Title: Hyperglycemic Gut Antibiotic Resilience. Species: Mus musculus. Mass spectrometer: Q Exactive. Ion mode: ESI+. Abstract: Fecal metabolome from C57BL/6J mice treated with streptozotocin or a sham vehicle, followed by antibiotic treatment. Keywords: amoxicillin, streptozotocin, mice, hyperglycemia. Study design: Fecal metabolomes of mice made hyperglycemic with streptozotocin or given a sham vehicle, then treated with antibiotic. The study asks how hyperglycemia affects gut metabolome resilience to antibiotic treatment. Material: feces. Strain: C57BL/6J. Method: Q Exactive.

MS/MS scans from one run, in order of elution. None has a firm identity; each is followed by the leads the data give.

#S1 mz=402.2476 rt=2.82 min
"70.0652","799" <C4H8N+>
"72.0809","432" <C4H10N+>
"84.0445","316" <C4H6NO+>
"84.0809","297" <C5H10N+>
"86.0965","583" <C5H12N+>
"116.0707","272" <C5H10NO2+>
"158.0927","210" <C6H12N3O2+>
"175.1192","460" <C6H15N4O2+>
"183.1131","286" <C9H15N2O2+>
"402.2455","999" <C16H32N7O5+ precursor>
Annotation: C16H32N7O5+; most likely C16H31N7O5 as [M+H]+. No structure assigned. Likely class: Polypeptides.
Possible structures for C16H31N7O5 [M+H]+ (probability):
Asn-Leu-Arg, CC(C)CC(NC(=O)C(N)CC(N)=O)C(=O)NC(CCCN=C(N)N)C(=O)O (0.10)
asparagylisoleucylarginine, CCC(C)C(NC(=O)C(N)CC(N)=O)C(=O)NC(CCCN=C(N)N)C(=O)O (0.07)
something else (0.83)

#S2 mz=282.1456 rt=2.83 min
"70.0652","189" <C4H8N+>
"84.0808","788" <C5H10N+>
"108.0557","95" <C5H6N3+>
"110.0714","144" <C5H8N3+>
"120.0558","87" <C6H6N3+>
"177.1026","451" <C10H13N2O+>
"204.1141","156" <C11H14N3O+>
"250.1182","90" <C12H16N3O3+>
"268.1294","999" <C12H18N3O4+>
"282.1459","472" <C13H20N3O4+ precursor>
Annotation: Ion formula probably C13H20N3O4+.
Possible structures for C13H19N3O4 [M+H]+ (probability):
COC(=O)c1ccc(NCCCCC(N)C(=O)O)cn1 (in silico) (0.17)
something else (0.83)

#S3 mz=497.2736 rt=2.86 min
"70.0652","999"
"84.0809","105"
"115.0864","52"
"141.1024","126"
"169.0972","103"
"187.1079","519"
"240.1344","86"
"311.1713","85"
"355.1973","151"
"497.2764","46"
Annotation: Fragments with one fitting formula: 141.1024 C7H13N2O+, 115.0864 C5H11N2O+, 84.0809 C5H10N+, 70.0652 C4H8N+. Often a marker: 70.0652 (proline immonium); isomers are possible. Ranked ion formulas (unconfirmed): C22H37N6O7+ (score 0.12, explains 100%). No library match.

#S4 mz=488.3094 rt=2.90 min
"70.0653","457" <C4H8N+>
"72.0809","980" <C4H10N+>
"84.0446","350" <C4H6NO+>
"84.0809","849" <C5H10N+>
"86.0965","604" <C5H12N+>
"120.0810","357" <C8H10N+>
"129.1024","415" <C6H13N2O+>
"130.0865","401" <C6H12NO2+>
"260.1969","365" <C12H26N3O3+>
"488.3095","999" <C22H42N5O7+ precursor>
Annotation: C22H42N5O7+; most likely C22H41N5O7 as [M+H]+. No structure assigned. Likely class: Polypeptides.

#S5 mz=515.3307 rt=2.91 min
"70.0653","507" <C4H8N+>
"72.0809","363" <C4H10N+>
"84.0444","125" <C4H6NO+>
"84.0809","237" <C5H10N+>
"86.0965","752" <C5H12N+>
"116.0709","140" <C5H10NO2+>
"131.1180","102" <C6H15N2O+>
"158.0928","111" <C6H12N3O2+>
"175.1196","131" <C6H15N4O2+>
"515.3317","999" <C22H43N8O6+ precursor>
Annotation: Ion formula probably C22H43N8O6+.

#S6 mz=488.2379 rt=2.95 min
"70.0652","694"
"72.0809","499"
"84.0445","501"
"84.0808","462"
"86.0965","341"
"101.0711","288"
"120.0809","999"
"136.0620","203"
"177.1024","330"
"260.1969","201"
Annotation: Fragments with one fitting formula: 136.0620 C5H6N5+, 120.0809 C8H10N+, 101.0711 C4H9N2O+, 86.0965 C5H12N+, 84.0808 C5H10N+, 84.0445 C4H6NO+, 72.0809 C4H10N+, 70.0652 C4H8N+. Often a marker: 136.0620 (protonated adenine), 120.0809 (phenylalanine immonium), 86.0965 (leucine or isoleucine immonium); isomers are possible. Formula: undetermined. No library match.

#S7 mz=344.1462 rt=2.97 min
"70.0289","626" <C3H4NO+>
"70.0652","497" <C4H8N+>
"72.0808","104" <C4H10N+>
"84.0809","295" <C5H10N+>
"86.0965","999" <C5H12N+>
"116.0710","110" <C5H10NO2+>
"132.1021","204" <C6H14NO2+>
"185.0559","171" <C7H9N2O4+>
"213.0509","103" <C8H9N2O5+>
"298.1399","393" <C13H20N3O5+>
Annotation: C14H22N3O7+; most likely C14H21N3O7 as [M+H]+. No structure assigned. A better scan would help confirm this.

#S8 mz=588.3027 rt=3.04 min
"70.0652","200" <C4H8N+>
"72.0809","106" <C4H10N+>
"84.0445","236" <C4H6NO+>
"84.0809","197" <C5H10N+>
"86.0965","999" <C5H12N+>
"129.0659","112" <C5H9N2O2+>
"200.1028","86" <C8H14N3O3+>
"201.0871","102" <C8H13N2O4+>
"218.1136","104" <C8H16N3O4+>
"240.0978","92" <C10H14N3O4+>
Annotation: C24H42N7O10+; most likely C24H41N7O10 as [M+H]+. No structure assigned. Likely class: Polypeptides.
